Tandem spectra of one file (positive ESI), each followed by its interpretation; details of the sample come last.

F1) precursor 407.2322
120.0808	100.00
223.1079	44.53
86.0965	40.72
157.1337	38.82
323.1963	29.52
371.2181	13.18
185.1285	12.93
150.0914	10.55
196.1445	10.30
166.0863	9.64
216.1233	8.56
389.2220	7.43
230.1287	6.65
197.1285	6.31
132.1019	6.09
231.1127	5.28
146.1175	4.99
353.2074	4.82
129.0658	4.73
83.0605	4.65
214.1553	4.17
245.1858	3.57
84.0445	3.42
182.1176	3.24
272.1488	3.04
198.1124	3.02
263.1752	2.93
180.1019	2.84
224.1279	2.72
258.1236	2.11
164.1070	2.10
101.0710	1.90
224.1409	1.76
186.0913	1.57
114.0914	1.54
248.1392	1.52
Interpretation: Tentative formulas, best first: C17H35N4O5S+, score 0.10. Fragments with one fitting formula: 120.0808 C8H10N+, 86.0965 C5H12N+. Commonly read as 120.0808 (phenylalanine immonium), 86.0965 (leucine or isoleucine immonium), though other structures fit. tR 2.3 min.

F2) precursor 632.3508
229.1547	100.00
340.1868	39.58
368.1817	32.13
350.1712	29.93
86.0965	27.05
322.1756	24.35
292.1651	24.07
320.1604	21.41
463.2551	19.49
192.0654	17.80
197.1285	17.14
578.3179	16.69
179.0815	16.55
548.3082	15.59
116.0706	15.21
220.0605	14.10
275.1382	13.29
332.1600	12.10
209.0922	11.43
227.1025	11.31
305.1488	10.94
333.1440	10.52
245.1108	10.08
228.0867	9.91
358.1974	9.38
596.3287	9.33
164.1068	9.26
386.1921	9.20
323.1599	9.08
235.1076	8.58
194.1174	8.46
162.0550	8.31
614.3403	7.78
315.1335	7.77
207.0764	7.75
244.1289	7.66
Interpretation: Losses from the precursor: 3 H2O to 578.3179. Fragments with one fitting formula: 116.0706 C5H10NO2+, 86.0965 C5H12N+. Commonly read as 86.0965 (leucine or isoleucine immonium), though other structures fit. tR 2.4 min.

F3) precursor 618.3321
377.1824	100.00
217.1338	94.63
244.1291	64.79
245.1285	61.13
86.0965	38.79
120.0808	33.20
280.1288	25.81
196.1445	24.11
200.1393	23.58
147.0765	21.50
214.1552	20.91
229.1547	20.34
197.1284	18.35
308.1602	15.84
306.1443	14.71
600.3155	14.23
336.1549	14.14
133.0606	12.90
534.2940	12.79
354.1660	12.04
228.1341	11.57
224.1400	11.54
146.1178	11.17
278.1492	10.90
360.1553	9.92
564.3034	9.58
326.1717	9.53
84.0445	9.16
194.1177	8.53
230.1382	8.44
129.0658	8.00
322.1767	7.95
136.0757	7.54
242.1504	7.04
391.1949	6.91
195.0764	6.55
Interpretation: Fragments with one fitting formula: 146.1178 C7H16NO2+, 129.0658 C5H9N2O2+, 120.0808 C8H10N+, 86.0965 C5H12N+, 84.0445 C4H6NO+. Commonly read as 120.0808 (phenylalanine immonium), 86.0965 (leucine or isoleucine immonium), though other structures fit. tR 2.4 min.

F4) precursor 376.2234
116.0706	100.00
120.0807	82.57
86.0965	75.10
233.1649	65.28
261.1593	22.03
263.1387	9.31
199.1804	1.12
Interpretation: Tentatively Leu-Phe-Pro, CC(C)CC(N)C(=O)NC(Cc1ccccc1)C(=O)N1CCCC1C(=O)O or a related isomer (C20H29N3O4, [M+H]+). Likely class: Carboxylic acids and derivatives. Confidence 0.52. tR 2.3 min.
Annotated peaks: 86.0965 C5H12N+; 116.0706 C5H10NO2+; 120.0807 C8H10N+; 233.1649 C14H21N2O+ (C6H9NO3 lost); 261.1593 C15H21N2O2+ (C5H9NO2 lost); 263.1387 C14H19N2O3+ (C6H11NO lost)
Possible structures for C20H29N3O4 [M+H]+ (probability): 25% Leu-Phe-Pro, CC(C)CC(N)C(=O)NC(Cc1ccccc1)C(=O)N1CCCC1C(=O)O; 9% Ile-Phe-Pro, CCC(C)C(N)C(=O)NC(Cc1ccccc1)C(=O)N1CCCC1C(=O)O; 4% Phe-Leu-Pro, CC(C)CC(NC(=O)C(N)Cc1ccccc1)C(=O)N1CCCC1C(=O)O; 4% Phe-Ile-Pro, CCC(C)C(NC(=O)C(N)Cc1ccccc1)C(=O)N1CCCC1C(=O)O; 58% not listed

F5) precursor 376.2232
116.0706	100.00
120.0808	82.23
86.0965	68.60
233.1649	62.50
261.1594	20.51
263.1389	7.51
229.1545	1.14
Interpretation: Tentatively Leu-Phe-Pro, CC(C)CC(N)C(=O)NC(Cc1ccccc1)C(=O)N1CCCC1C(=O)O or a related isomer (C20H29N3O4, [M+H]+). Confidence 0.52. tR 2.4 min.
Annotated peaks: 86.0965 C5H12N+; 116.0706 C5H10NO2+; 120.0808 C8H10N+; 233.1649 C14H21N2O+ (C6H9NO3 lost); 261.1594 C15H21N2O2+ (C5H9NO2 lost); 263.1389 C14H19N2O3+ (C6H11NO lost)
Possible structures for C20H29N3O4 [M+H]+ (probability): 25% Leu-Phe-Pro, CC(C)CC(N)C(=O)NC(Cc1ccccc1)C(=O)N1CCCC1C(=O)O; 9% Ile-Phe-Pro, CCC(C)C(N)C(=O)NC(Cc1ccccc1)C(=O)N1CCCC1C(=O)O; 4% Phe-Leu-Pro, CC(C)CC(NC(=O)C(N)Cc1ccccc1)C(=O)N1CCCC1C(=O)O; 4% Phe-Ile-Pro, CCC(C)C(NC(=O)C(N)Cc1ccccc1)C(=O)N1CCCC1C(=O)O; 58% not listed

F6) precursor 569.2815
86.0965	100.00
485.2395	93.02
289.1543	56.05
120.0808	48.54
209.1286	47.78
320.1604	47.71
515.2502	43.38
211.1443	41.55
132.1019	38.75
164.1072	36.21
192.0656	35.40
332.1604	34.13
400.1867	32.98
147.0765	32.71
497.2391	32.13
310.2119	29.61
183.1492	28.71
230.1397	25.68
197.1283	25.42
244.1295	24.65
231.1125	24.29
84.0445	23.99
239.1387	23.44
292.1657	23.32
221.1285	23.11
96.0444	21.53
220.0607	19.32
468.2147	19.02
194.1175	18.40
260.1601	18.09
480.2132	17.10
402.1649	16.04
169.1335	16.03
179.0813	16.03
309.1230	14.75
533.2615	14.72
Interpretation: Tentative formulas, best first: C26H41N4O10+, score 0.21. Losses from the precursor: 2 H2O to 533.2615, 3 H2O to 515.2502. Fragments with one fitting formula: 147.0765 C5H11N2O3+, 120.0808 C8H10N+, 86.0965 C5H12N+, 84.0445 C4H6NO+. Commonly read as 120.0808 (phenylalanine immonium), 86.0965 (leucine or isoleucine immonium), 84.0445 (glutamate or glutamine fragment), though other structures fit. tR 2.3 min.

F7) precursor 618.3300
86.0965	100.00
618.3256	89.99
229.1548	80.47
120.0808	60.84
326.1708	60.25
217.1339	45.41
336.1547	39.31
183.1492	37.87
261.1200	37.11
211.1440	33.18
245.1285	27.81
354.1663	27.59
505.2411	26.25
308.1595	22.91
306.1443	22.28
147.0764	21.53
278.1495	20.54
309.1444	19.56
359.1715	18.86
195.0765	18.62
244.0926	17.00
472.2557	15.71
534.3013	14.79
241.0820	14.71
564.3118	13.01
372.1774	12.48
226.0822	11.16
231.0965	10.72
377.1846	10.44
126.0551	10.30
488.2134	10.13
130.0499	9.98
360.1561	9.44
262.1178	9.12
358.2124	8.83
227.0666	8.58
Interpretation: Fragments with one fitting formula: 147.0764 C5H11N2O3+, 130.0499 C5H8NO3+, 120.0808 C8H10N+, 86.0965 C5H12N+. Commonly read as 120.0808 (phenylalanine immonium), 86.0965 (leucine or isoleucine immonium), though other structures fit. tR 2.3 min.

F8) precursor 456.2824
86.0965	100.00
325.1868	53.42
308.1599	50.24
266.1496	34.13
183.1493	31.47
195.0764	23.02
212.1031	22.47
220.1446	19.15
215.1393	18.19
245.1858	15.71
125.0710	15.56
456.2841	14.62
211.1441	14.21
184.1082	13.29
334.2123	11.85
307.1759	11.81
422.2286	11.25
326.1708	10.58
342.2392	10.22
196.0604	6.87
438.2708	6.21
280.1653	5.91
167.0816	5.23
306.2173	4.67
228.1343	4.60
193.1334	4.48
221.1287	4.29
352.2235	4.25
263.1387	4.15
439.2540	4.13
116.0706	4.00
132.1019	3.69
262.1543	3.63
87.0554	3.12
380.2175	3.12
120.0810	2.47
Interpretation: Likely formula C21H37N5O6 ([M+H]+, ion C21H38N5O6+). This scan alone may not settle the call. Confidence 0.72. tR 2.3 min.
Annotated peaks: 86.0965 C5H12N+; 116.0706 C5H10NO2+; 125.0710 C6H9N2O+; 167.0816 C8H11N2O2+; 183.1493 C10H19N2O+; 184.1082 C8H14N3O2+; 193.1334 C11H17N2O+; 195.0764 C9H11N2O3+; 196.0604 C9H10NO4+; 211.1441 C11H19N2O2+; 212.1031 C9H14N3O3+; 215.1393 C10H19N2O3+; 220.1446 C12H18N3O+; 221.1287 C12H17N2O2+; 228.1343 C10H18N3O3+; 245.1858 C12H25N2O3+; 263.1387 C14H19N2O3+ (C7H19N3O3 lost); 266.1496 C13H20N3O3+ (C8H18N2O3 lost); 280.1653 C14H22N3O3+ (C7H16N2O3 lost); 306.2173 C17H28N3O2+ (C4H10N2O4 lost); 307.1759 C15H23N4O3+ (C6H15NO3 lost); 308.1599 C15H22N3O4+ (C6H16N2O2 lost); 325.1868 C15H25N4O4+ (C6H13NO2 lost); 326.1708 C15H24N3O5+ (C6H14N2O lost); 334.2123 C18H28N3O3+ (C3H10N2O3 lost); 342.2392 C17H32N3O4+ (C4H6N2O2 lost); 352.2235 C18H30N3O4+ (C3H8N2O2 lost); 438.2708 C21H36N5O5+ (H2O lost); 439.2540 C21H35N4O6+ (NH3 lost); 456.2841 C21H38N5O6+ (precursor)
Possible structures for C21H37N5O6 [M+H]+ (probability): 19% Gln-Leu-Val-Pro, CC(C)CC(NC(=O)C(N)CCC(N)=O)C(=O)NC(C(=O)N1CCCC1C(=O)O)C(C)C; 81% not listed

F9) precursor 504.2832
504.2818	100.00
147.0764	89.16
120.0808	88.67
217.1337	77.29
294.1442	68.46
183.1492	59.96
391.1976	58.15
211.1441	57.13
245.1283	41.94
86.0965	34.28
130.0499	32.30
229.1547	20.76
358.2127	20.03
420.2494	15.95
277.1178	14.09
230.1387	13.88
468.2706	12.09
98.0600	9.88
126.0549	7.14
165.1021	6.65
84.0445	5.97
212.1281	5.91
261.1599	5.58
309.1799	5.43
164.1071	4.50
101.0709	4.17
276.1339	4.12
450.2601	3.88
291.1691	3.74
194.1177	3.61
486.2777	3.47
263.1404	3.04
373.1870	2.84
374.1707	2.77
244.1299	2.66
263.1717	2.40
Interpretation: Likely formula C25H37N5O6 ([M+H]+, ion C25H38N5O6+). This scan alone may not settle the call. Confidence 0.76. tR 2.4 min.
Annotated peaks: 84.0445 C4H6NO+; 86.0965 C5H12N+; 98.0600 C5H8NO+; 101.0709 C4H9N2O+; 120.0808 C8H10N+; 126.0549 C6H8NO2+; 130.0499 C5H8NO3+; 147.0764 C5H11N2O3+; 164.1071 C10H14NO+; 165.1021 C9H13N2O+; 183.1492 C10H19N2O+; 194.1177 C11H16NO2+; 211.1441 C11H19N2O2+; 212.1281 C11H18NO3+; 217.1337 C13H17N2O+; 229.1547 C11H21N2O3+; 245.1283 C14H17N2O2+; 261.1599 C15H21N2O2+; 276.1339 C14H18N3O3+; 277.1178 C14H17N2O4+; 294.1442 C14H20N3O4+; 309.1799 C16H25N2O4+ (C9H13N3O2 lost); 358.2127 C20H28N3O3+ (C5H10N2O3 lost); 391.1976 C19H27N4O5+ (C6H11NO lost); 420.2494 C22H34N3O5+ (C3H4N2O lost); 450.2601 C23H36N3O6+ (C2H2N2 lost); 504.2818 C25H38N5O6+ (precursor)

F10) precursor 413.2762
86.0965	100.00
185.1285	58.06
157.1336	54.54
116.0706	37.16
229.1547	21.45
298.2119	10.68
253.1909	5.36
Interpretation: Tentatively CCC(C)C(N)C(=O)NC(CC(C)C)C(=O)NC(C)C(=O)N1CCCC1C(=O)O or a related isomer (C20H36N4O5, [M+H]+). Likely class: Polypeptides. Confidence 0.52. tR 2.4 min.
Annotated peaks: 86.0965 C5H12N+; 116.0706 C5H10NO2+; 157.1336 C8H17N2O+; 185.1285 C9H17N2O2+; 229.1547 C11H21N2O3+ (C9H16N2O2 lost); 253.1909 C14H25N2O2+ (C6H12N2O3 lost); 298.2119 C15H28N3O3+ (C5H9NO2 lost)

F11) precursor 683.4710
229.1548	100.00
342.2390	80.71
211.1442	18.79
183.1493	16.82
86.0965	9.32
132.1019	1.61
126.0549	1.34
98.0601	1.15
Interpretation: Ion formula probably C34H63N6O8+. Confidence 0.80. tR 2.3 min.
Annotated peaks: 86.0965 C5H12N+; 183.1493 C10H19N2O+; 211.1442 C11H19N2O2+; 229.1548 C11H21N2O3+; 342.2390 C17H32N3O4+

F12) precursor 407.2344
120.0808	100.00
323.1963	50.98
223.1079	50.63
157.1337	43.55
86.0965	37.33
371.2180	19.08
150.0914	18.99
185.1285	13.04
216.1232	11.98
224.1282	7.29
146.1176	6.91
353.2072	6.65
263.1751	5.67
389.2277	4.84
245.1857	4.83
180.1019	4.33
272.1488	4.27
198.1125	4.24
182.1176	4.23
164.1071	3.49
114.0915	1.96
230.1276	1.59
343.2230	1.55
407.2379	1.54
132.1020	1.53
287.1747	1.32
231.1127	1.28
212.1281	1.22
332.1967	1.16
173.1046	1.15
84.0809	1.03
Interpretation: Fragments with one fitting formula: 120.0808 C8H10N+, 86.0965 C5H12N+. Commonly read as 120.0808 (phenylalanine immonium), 86.0965 (leucine or isoleucine immonium), though other structures fit. tR 2.3 min.

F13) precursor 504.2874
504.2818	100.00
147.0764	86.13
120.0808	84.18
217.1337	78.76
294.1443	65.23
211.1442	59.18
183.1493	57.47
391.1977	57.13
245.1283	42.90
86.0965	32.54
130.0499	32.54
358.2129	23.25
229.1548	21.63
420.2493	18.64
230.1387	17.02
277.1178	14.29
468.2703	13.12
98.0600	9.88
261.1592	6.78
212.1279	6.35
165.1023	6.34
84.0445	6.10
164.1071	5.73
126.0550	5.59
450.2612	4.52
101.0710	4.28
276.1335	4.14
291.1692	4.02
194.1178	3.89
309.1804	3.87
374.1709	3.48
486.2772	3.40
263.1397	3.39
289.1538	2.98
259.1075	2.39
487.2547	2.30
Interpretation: Tentative formulas, best first: C27H42N3O4S+, score 0.22. Fragments with one fitting formula: 147.0764 C5H11N2O3+, 130.0499 C5H8NO3+, 120.0808 C8H10N+, 86.0965 C5H12N+, 84.0445 C4H6NO+. Commonly read as 120.0808 (phenylalanine immonium), 86.0965 (leucine or isoleucine immonium), though other structures fit. tR 2.3 min.

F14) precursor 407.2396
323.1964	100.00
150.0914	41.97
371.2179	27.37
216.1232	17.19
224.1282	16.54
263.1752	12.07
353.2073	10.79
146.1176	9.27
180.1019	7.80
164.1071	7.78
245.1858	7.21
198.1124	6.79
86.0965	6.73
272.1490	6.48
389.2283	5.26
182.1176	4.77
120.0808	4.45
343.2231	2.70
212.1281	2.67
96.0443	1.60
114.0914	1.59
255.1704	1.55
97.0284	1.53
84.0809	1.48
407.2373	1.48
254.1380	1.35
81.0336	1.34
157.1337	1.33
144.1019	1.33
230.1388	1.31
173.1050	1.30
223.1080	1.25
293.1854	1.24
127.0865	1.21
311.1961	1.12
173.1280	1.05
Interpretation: Tentative formulas, best first: C18H35N2O8+, score 0.17. Losses from the precursor: 2 H2O to 371.2179, 3 H2O to 353.2073. Fragments with one fitting formula: 86.0965 C5H12N+. tR 2.3 min.

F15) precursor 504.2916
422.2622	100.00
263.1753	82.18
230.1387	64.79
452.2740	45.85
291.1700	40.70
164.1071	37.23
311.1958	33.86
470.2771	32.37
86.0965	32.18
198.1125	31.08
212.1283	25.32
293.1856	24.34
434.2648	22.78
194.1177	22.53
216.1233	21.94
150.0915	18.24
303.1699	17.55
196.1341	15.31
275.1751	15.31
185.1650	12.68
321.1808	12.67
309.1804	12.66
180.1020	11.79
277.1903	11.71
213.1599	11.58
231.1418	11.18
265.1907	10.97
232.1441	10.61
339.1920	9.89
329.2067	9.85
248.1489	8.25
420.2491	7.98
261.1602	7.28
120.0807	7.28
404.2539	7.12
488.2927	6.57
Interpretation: Tentative formulas, best first: C23H42N3O9+, score 0.11. Fragments with one fitting formula: 120.0807 C8H10N+, 86.0965 C5H12N+. Commonly read as 86.0965 (leucine or isoleucine immonium), though other structures fit. tR 2.3 min.

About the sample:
Sample origin: Zea mays, Bacillus subtilis
Acquired on: Q-Exactive
Preparation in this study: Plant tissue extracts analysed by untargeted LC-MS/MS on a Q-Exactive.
Material: seed
Time: time point T4
Dataset: Corn Time Laps II
